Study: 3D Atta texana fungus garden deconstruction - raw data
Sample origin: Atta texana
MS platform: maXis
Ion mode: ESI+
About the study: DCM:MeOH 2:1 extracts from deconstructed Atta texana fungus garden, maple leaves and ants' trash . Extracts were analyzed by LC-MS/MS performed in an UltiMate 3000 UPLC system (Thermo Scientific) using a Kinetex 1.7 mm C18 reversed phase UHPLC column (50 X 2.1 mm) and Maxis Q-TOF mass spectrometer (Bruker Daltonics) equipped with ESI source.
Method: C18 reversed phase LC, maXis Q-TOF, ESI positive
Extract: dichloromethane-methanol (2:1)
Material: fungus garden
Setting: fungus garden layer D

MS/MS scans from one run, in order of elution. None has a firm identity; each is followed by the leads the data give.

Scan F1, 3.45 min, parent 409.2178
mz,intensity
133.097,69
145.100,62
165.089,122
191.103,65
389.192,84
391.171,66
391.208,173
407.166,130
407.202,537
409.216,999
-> Losses from the precursor: H2O to 391.208. Tentative formulas, best first: C17H33N2O9+, score 0.60. Top candidate: [M+H]+ of C17H32N2O9. Under C17H33N2O9+: assigned ions: 391.208 C17H31N2O8+, 191.103 C7H15N2O4+.

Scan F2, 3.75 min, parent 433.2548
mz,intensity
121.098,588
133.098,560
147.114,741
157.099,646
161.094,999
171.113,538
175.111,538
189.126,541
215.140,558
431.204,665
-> Best ion formula, uncertain: C23H38NaO6+.
Peak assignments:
- 215.140 = C13H20NaO+
- 189.126 = C11H18NaO+
- 175.111 = C12H15O+
- 161.094 = C9H14NaO+

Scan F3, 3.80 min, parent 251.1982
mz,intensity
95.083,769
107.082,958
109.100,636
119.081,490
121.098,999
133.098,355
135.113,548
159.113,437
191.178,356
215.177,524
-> Best ion formula, uncertain: C14H28NaO2+. This ion alone may not settle the call.

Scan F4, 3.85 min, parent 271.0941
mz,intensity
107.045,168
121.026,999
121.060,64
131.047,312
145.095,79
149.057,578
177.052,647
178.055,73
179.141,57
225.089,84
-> Best ion formula, uncertain: C14H16NaO4+.
Peak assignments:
- 225.089 = C13H14NaO2+ loss of CH2O2
- 177.052 = C8H10NaO3+ loss of C6H6O
- 149.057 = C7H10NaO2+ loss of C7H6O2
- 131.047 = C7H8NaO+ loss of C7H8O3
- 121.026 = C5H6NaO2+ loss of C9H10O2

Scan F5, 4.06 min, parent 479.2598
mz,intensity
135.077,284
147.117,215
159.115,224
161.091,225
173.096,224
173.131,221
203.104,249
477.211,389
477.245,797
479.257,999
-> Fragments with one fitting formula: 161.091 C6H13N2O3+, 147.117 C11H15+.

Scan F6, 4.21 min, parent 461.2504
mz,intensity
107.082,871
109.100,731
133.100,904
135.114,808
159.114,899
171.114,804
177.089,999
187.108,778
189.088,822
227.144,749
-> Best ion formula, uncertain: C24H38NaO7+.
Peak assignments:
- 227.144 = C16H19O+
- 189.088 = C10H14NaO2+
- 187.108 = C11H16NaO+
- 177.089 = C9H14NaO2+

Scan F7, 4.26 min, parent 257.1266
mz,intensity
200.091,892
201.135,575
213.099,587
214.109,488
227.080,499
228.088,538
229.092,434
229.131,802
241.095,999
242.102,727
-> The ion is C15H17N2O2+. A better scan would help confirm this. Some main peaks are unassigned, so the spectrum may be mixed.

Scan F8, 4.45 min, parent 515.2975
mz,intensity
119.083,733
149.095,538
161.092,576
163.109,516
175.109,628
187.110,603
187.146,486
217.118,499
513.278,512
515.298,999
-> Best ion formula, uncertain: C28H44NaO7+.
Peak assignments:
- 515.298 = C28H44NaO7+ precursor
- 187.110 = C11H16NaO+
- 175.109 = C10H16NaO+
- 163.109 = C9H16NaO+

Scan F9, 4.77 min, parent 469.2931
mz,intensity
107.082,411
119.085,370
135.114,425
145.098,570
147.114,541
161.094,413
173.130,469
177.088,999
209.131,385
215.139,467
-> Best ion formula, uncertain: C29H41O5+. A better scan would help confirm this. Some main peaks are unassigned, so the spectrum may be mixed.

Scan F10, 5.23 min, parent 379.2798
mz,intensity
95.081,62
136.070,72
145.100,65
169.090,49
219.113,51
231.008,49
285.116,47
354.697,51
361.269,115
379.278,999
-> Losses from the precursor: H2O to 361.269.

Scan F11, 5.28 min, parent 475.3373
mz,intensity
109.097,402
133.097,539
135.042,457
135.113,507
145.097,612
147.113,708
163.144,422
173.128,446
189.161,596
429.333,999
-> Best ion formula, uncertain: C24H47N2O7+.
Peak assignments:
- 429.333 = C23H45N2O5+ loss of CH2O2
- 173.128 = C8H17N2O2+
- 163.144 = C7H19N2O2+
- 147.113 = C6H15N2O2+
- 135.113 = C5H15N2O2+

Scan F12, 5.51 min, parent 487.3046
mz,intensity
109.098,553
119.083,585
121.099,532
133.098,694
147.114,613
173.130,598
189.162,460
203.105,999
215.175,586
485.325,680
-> The ion is C29H43O6+. A better scan would help confirm this. Some main peaks are unassigned, so the spectrum may be mixed.

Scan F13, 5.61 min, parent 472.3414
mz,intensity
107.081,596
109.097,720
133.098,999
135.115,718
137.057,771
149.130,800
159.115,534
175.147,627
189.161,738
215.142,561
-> Best ion formula, uncertain: C29H46NO4+. Some main peaks are unassigned, so the spectrum may be mixed.

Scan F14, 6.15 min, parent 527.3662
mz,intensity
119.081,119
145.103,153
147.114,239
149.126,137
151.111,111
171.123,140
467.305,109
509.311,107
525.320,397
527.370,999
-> Fragments with one fitting formula: 119.081 C4H11N2O2+.

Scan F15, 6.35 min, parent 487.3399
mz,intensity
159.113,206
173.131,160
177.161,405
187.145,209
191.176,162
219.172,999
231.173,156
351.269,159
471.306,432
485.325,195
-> The ion is C30H47O5+. A better scan would help confirm this.

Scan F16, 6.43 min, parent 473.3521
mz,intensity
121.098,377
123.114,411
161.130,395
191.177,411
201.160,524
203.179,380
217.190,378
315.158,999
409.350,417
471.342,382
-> Unassigned.

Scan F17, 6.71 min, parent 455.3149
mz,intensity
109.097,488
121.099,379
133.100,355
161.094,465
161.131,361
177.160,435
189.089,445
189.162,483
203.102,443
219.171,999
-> Best ion formula, uncertain: C29H43O4+. A better scan would help confirm this. Some main peaks are unassigned, so the spectrum may be mixed.

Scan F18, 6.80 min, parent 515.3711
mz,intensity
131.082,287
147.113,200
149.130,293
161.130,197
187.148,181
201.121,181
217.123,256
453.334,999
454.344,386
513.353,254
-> Best ion formula, uncertain: C32H51O5+. Some main peaks are unassigned, so the spectrum may be mixed.

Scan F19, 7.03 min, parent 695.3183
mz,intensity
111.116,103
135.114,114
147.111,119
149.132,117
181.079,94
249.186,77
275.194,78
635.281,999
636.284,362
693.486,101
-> Fragments with one fitting formula: 149.132 C11H17+, 111.116 C8H15+.

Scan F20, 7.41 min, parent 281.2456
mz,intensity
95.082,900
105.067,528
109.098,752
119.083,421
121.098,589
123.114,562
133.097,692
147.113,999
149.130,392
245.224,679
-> Losses from the precursor: 2 H2O to 245.224.

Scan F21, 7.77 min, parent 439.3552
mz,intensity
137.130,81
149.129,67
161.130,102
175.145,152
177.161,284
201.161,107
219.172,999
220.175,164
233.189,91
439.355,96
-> Best ion formula, uncertain: C30H47O2+. A better scan would help confirm this. Some main peaks are unassigned, so the spectrum may be mixed.

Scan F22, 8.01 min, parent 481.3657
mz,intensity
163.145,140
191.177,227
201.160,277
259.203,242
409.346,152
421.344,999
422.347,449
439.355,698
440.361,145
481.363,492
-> The ion is C32H49O3+. A better scan would help confirm this.

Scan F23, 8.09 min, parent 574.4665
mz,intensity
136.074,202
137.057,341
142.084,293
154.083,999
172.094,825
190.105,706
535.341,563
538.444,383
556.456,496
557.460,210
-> Losses from the precursor: H2O to 556.456, 2 H2O to 538.444.

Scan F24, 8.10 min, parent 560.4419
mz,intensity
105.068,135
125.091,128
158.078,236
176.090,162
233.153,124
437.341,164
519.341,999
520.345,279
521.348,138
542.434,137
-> No annotation.

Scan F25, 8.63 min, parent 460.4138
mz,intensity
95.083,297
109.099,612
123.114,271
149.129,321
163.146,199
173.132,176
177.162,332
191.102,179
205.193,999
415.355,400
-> Best ion formula, uncertain: C30H54NO2+. Some main peaks are unassigned, so the spectrum may be mixed.

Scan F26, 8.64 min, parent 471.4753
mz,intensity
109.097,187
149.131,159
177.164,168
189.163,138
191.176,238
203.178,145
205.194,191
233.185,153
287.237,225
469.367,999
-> No confident match or formula.

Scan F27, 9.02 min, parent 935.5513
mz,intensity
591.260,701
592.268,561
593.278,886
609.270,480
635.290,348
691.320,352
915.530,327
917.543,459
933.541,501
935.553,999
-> Losses from the precursor: H2O to 917.543.

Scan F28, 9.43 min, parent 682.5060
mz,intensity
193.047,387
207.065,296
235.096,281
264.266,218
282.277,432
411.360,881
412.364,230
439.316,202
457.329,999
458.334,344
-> Best ion formula, uncertain: C42H68NO6+. A better scan would help confirm this.
Peak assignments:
- 457.329 = C29H45O4+
- 411.360 = C29H47O+
- 235.096 = C13H15O4+
- 207.065 = C11H11O4+

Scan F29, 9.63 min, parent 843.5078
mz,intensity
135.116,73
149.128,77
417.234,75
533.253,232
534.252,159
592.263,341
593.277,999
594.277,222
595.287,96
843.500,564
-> Fragments with one fitting formula: 149.128 C6H17N2O2+.

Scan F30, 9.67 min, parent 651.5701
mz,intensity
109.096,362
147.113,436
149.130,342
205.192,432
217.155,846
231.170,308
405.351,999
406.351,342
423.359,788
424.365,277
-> Best ion formula, uncertain: C44H75O3+. Some main peaks are unassigned, so the spectrum may be mixed.

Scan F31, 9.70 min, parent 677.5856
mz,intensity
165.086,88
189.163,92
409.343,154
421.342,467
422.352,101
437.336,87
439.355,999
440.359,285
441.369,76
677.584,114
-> Best ion formula, uncertain: C46H77O3+.

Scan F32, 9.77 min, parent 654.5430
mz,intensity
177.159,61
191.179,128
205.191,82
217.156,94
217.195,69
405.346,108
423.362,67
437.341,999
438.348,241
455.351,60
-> Best ion formula, uncertain: C42H72NO4+. A better scan would help confirm this.
Peak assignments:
- 455.351 = C30H47O3+ loss of C12H25NO
- 438.348 = C30H46O2+•
- 437.341 = C30H45O2+
- 423.362 = C30H47O+
- 217.195 = C16H25+
- 191.179 = C14H23+

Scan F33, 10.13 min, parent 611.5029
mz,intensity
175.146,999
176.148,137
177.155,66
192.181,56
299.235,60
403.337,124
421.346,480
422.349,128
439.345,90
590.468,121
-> The ion is C40H67O4+. A better scan would help confirm this. Some main peaks are unassigned, so the spectrum may be mixed.

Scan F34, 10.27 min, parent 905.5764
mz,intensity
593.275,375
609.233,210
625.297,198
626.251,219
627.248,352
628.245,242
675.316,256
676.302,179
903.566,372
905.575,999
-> Best ion formula, uncertain: C55H77N4O7+. This ion alone may not settle the call.
Peak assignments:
- 905.575 = C55H77N4O7+ precursor
- 675.316 = C42H45NO7+•
- 609.233 = C34H33N4O7+
- 593.275 = C35H37N4O5+
